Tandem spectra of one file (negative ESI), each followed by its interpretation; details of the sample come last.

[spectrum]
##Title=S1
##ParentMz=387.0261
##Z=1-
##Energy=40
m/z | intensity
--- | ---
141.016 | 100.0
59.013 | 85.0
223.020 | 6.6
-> Probably not a sample metabolite as such: salt cluster ion, C10H15O10Na4-. (p = 0.86). Elutes at 0.4 min.

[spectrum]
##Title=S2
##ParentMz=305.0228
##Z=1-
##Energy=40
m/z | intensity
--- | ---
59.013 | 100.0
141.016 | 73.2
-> Probably not a sample metabolite as such: salt cluster ion, C8H12O8Na3-. (p = 0.97). Elutes at 0.4 min.

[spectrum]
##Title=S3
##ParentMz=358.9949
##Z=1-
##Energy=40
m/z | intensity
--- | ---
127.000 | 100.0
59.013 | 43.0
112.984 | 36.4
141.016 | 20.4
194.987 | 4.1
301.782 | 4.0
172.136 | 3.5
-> Probably not a sample metabolite as such: salt cluster ion, C8H9O8F3Na3-. (p = 0.96). Elutes at 0.4 min.

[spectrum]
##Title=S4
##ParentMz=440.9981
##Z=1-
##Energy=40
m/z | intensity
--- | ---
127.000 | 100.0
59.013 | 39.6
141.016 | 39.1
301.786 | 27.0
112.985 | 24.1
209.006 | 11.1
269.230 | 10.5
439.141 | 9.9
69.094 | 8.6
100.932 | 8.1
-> Probably not a sample metabolite as such: salt cluster ion, C10H12O10F3Na4-. (p = 0.86). Elutes at 0.4 min.

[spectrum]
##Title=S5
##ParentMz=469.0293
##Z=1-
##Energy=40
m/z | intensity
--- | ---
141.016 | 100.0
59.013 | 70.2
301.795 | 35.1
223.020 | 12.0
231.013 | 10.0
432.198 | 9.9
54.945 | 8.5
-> Probably not a sample metabolite as such: salt cluster ion, C12H18O12Na5-. (p = 0.92). Elutes at 0.4 min.

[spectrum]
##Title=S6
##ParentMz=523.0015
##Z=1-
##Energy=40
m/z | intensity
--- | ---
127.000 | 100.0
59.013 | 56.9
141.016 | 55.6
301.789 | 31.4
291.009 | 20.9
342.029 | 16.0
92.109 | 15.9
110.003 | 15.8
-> Probably not a sample metabolite as such: salt cluster ion, C12H15O12F3Na5-. A better scan would help confirm this. (p = 0.79). Elutes at 0.4 min.

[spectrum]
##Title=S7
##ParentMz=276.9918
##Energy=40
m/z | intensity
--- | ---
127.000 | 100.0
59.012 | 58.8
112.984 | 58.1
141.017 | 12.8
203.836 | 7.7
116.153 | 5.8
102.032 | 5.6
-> Probably not a sample metabolite as such: magnesium adduct ion, MgC15H6O2Cl-. (p = 0.59). Elutes at 0.5 min.

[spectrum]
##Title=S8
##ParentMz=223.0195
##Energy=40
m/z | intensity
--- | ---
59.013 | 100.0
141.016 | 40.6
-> Probably not a sample metabolite as such: salt cluster ion, C6H9O6Na2-. (p = 0.97). Elutes at 0.5 min.

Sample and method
Sample origin: Homo sapiens; Rickettsia parkeri
Mass spectrometer: Thermo Q Exactive HF hybrid Orbitrap
Study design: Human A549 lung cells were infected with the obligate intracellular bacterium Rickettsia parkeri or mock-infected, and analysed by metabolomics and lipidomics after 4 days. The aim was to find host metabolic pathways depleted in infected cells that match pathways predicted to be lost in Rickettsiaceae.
Run details: treatment: Rickettsia parkeri infection; strain: A549; time: 4 days; material: A549 cells
Dataset: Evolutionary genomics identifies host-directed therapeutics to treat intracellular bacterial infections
